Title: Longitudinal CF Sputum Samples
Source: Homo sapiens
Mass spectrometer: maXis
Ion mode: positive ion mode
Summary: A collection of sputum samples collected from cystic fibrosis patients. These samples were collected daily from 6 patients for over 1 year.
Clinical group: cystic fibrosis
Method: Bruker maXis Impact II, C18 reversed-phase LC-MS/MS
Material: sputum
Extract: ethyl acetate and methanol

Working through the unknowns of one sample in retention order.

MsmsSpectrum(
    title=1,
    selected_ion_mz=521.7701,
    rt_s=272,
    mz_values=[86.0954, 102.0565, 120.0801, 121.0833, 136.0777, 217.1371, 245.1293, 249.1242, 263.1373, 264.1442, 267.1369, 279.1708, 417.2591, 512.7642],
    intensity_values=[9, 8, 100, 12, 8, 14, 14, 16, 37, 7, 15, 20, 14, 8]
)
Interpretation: Low-mass fragments fit 120.0801 C8H10N+. Possible markers: 120.0801 (phenylalanine immonium).

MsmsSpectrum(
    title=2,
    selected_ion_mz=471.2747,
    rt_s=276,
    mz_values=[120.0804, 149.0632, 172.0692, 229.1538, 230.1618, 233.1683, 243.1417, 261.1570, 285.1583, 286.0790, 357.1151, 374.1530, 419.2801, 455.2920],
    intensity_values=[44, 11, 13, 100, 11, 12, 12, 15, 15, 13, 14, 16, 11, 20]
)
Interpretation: Low-mass fragments fit 120.0804 C8H10N+. Possible markers: 120.0804 (phenylalanine immonium).

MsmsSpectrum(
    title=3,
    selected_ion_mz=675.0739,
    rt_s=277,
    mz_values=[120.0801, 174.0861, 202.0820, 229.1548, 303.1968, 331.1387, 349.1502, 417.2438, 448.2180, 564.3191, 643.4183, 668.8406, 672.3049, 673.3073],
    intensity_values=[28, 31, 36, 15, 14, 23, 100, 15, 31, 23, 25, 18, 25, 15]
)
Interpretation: Low-mass fragments fit 120.0801 C8H10N+. Possible markers: 120.0801 (phenylalanine immonium).

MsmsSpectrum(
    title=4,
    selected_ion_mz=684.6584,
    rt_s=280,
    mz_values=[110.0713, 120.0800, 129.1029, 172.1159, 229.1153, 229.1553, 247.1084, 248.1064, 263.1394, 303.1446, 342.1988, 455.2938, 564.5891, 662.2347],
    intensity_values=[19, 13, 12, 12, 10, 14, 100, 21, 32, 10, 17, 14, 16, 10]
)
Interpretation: Low-mass fragments fit 120.0800 C8H10N+, 110.0713 C5H8N3+. Possible markers: 110.0713 (histidine immonium).

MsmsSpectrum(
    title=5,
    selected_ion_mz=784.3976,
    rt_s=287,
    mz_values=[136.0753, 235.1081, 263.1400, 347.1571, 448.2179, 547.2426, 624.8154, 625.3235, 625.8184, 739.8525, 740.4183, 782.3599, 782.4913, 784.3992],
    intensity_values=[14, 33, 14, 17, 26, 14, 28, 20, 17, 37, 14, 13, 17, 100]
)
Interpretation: Low-mass fragments fit 136.0753 C8H10NO+. Possible markers: 136.0753 (tyrosine immonium).

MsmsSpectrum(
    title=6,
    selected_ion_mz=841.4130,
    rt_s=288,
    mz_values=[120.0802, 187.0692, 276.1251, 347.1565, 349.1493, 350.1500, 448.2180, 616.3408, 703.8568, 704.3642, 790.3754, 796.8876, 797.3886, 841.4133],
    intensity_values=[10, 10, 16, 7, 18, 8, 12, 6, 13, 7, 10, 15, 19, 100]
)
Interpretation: Low-mass fragments fit 120.0802 C8H10N+. Possible markers: 120.0802 (phenylalanine immonium).

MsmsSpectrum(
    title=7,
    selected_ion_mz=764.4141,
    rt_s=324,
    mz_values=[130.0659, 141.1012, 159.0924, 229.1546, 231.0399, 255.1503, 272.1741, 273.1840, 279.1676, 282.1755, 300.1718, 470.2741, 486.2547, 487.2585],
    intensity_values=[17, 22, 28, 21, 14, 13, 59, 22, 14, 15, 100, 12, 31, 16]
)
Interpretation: Ion formula probably C43H54N7O6+. This scan alone may not settle the call. Estimated probability 0.80.
Fragment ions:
486.2547 C35H34O2+•
470.2741 C25H36N5O4+
300.1718 C19H24O3+•
282.1755 C9H24N5O5+
273.1840 C18H25O2+
272.1741 C16H22N3O+
229.1546 C11H21N2O3+
141.1012 C7H13N2O+
Chance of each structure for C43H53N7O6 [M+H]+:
6% CCC(C)C(NC(=O)C(N)Cc1c[nH]c2ccccc12)C(=O)NC(Cc1c[nH]c2ccccc12)C(=O)NC(CC(C)C)C(=O)NC(Cc1ccccc1)C(=O)O (in silico)
4% CCC(C)C(NC(=O)C(N)Cc1c[nH]c2ccccc12)C(=O)NC(Cc1ccccc1)C(=O)NC(CC(C)C)C(=O)NC(Cc1c[nH]c2ccccc12)C(=O)O (in silico)
90% none of these

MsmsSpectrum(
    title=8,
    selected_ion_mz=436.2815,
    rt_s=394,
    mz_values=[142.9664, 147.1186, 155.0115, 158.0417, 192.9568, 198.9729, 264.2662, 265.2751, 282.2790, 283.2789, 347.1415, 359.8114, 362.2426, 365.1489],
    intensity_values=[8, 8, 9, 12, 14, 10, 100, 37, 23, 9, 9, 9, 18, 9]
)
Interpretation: Ion formula probably C21H43NO6P+.

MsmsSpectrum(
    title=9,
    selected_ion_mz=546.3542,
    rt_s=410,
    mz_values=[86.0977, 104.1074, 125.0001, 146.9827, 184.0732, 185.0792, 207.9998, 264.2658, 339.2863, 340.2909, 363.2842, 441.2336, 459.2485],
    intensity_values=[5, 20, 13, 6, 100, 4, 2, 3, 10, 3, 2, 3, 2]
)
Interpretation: Tentatively the lipid LPC 20:3 (C28H52NO7P, [M+H]+). Estimated probability 0.52.
Fragment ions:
125.0001 C2H6O4P+
104.1074 C5H14NO+

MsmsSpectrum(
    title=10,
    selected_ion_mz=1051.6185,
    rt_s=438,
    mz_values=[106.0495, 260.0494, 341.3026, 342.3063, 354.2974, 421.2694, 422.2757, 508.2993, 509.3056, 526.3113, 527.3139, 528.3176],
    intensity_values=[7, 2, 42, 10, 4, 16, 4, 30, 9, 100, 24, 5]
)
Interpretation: Ion formula C48H97N2O18P2+; adduct and structure open. Much of the strong signal is not assigned to this ion.

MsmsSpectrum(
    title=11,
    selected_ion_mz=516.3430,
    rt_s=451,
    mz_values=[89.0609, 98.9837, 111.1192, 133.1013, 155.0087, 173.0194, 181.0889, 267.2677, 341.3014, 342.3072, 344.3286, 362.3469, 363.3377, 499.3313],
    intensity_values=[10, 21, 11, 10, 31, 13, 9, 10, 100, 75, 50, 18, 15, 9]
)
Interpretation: Low-mass fragments fit 133.1013 C10H13+.

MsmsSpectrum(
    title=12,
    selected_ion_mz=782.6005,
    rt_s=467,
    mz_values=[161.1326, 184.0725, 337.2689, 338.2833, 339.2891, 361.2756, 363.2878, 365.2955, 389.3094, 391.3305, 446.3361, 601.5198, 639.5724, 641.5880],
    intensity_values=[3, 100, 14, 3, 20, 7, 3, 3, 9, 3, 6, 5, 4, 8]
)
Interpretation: Ion formula probably C45H85NO7P+. Estimated probability 0.70.
Fragment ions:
339.2891 C21H39O3+

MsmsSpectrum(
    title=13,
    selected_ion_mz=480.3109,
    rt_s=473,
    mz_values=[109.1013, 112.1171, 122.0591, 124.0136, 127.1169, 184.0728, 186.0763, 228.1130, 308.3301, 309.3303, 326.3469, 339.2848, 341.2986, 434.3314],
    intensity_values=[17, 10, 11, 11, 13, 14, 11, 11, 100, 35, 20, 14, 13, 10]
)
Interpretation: Low-mass fragments fit 109.1013 C8H13+.

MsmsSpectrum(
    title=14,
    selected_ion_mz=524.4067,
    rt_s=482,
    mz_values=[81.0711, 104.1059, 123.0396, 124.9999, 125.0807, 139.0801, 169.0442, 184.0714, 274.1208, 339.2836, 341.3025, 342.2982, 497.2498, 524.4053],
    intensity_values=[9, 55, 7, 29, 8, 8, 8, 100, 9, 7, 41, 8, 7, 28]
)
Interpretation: Ion C27H59NO6P+, likely [M+H]+ of C27H58NO6P; structure open.

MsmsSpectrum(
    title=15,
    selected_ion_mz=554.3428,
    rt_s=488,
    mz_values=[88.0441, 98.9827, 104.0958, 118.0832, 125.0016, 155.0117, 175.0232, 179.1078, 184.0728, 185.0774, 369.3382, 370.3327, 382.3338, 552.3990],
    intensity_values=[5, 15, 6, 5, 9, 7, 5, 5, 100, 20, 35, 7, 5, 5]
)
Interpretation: Tentatively the lipid LPS 20:0 (C26H52NO9P, [M+H]+). This spectrum alone may not be enough to confirm it. Estimated probability 0.53.
Fragment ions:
175.0232 C6H7O6+
